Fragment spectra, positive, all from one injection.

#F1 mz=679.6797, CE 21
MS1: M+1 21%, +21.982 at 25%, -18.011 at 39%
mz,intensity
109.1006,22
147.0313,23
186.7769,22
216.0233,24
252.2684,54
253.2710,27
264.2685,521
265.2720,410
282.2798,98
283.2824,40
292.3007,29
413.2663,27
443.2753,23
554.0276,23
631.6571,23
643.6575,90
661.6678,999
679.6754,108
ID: Composition C44H88NO3+; not identified further. The selected precursor is its M+1 isotope peak. Observed at 9.7 min.

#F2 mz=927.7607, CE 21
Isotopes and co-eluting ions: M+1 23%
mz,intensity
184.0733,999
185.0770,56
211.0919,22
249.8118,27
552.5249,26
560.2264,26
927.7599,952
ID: Tentatively the lipid PC 46:2 (C54H104NO8P, [M+H]+). The selected precursor is its M+1 isotope peak. (p = 0.67). Observed at 10.1 min.

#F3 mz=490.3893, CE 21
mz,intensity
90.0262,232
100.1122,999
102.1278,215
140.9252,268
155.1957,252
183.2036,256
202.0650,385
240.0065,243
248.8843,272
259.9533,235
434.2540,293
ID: Ion formula probably C30H52NO4+. Observed at 9.7 min.

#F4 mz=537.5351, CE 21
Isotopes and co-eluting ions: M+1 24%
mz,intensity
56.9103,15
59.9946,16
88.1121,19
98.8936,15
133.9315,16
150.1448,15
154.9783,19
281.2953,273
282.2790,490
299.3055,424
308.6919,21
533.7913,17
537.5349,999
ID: Likely N-[2-(hexadecanoylamino)ethyl]hexadecanamide, CCCCCCCCCCCCCCCC(=O)NCCNC(=O)CCCCCCCCCCCCCCC or a close isomer (C34H68N2O2, [M+H]+). Likely class: Fatty Acyls. (p = 0.71). Observed at 9.5 min.
Structure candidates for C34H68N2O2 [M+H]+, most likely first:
  N-[2-(hexadecanoylamino)ethyl]hexadecanamide, CCCCCCCCCCCCCCCC(=O)NCCNC(=O)CCCCCCCCCCCCCCC (71%)
  2-hexyl-N-[2-(2-hexyldecanoylamino)ethyl]decanamide, CCCCCCCCC(CCCCCC)C(=O)NCCNC(=O)C(CCCCCC)CCCCCCCC (4%)
  none of these (25%)
Peak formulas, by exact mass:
  281.2953: C18H37N2+
  282.2790: C18H36NO+
  299.3055: C18H39N2O+
  537.5349: C34H69N2O2+ precursor

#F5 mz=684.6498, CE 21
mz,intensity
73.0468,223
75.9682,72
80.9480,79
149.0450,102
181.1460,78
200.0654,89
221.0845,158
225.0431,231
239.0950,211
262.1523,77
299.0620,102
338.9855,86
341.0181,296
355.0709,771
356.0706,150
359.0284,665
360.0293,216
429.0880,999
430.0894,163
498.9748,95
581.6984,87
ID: Ion formula probably C42H86NO5+. The call may need more than this one scan. Much of the strong signal is not assigned to this ion. The spectrum may be mixed. Observed at 10.1 min.

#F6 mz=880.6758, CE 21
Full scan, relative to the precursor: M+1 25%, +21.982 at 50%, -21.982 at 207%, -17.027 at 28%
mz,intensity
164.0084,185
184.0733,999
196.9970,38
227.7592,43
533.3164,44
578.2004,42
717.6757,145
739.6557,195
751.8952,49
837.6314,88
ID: Ion formula probably C49H96NNaO8P+. Likely class: Glycerophospholipids. (p = 0.86). Observed at 9.7 min.
Peak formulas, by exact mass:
  164.0084: C2H8NNaO4P+
  717.6757: C47H89O4+ (C2H7NNaO4P lost)
  739.6557: C47H88NaO4+ (C2H8NO4P lost)

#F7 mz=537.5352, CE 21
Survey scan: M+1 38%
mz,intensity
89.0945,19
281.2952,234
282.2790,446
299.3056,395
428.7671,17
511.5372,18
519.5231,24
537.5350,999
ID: Likely N-[2-(hexadecanoylamino)ethyl]hexadecanamide, CCCCCCCCCCCCCCCC(=O)NCCNC(=O)CCCCCCCCCCCCCCC or a close isomer (C34H68N2O2, [M+H]+). Likely class: Fatty Acyls. (p = 0.72). Observed at 10.2 min.
Structure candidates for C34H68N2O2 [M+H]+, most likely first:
  N-[2-(hexadecanoylamino)ethyl]hexadecanamide, CCCCCCCCCCCCCCCC(=O)NCCNC(=O)CCCCCCCCCCCCCCC (72%)
  2-hexyl-N-[2-(2-hexyldecanoylamino)ethyl]decanamide, CCCCCCCCC(CCCCCC)C(=O)NCCNC(=O)C(CCCCCC)CCCCCCCC (4%)
  none of these (24%)
Peak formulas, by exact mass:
  281.2952: C18H37N2+
  282.2790: C18H36NO+
  299.3056: C18H39N2O+
  537.5350: C34H69N2O2+ precursor

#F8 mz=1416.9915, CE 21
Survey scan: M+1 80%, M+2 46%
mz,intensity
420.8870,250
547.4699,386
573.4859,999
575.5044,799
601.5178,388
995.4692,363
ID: Ion formula probably C77H144NO17P2+. Much of the strong signal is not assigned to this ion. Observed at 10.0 min.

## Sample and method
Organism or sample type: Homo sapiens; human cytomegalovirus
Mass spectrometer: Thermo Orbitrap Exploris 240
Preparation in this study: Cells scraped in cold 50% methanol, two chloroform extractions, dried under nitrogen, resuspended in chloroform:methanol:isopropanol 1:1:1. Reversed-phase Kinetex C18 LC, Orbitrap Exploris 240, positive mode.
Method: positive mode, reversed phase C18
Time: 72 hours post infection
Treatment: HCMV infection with vehicle (water)
Material: cultured primary fibroblast cells
Strain: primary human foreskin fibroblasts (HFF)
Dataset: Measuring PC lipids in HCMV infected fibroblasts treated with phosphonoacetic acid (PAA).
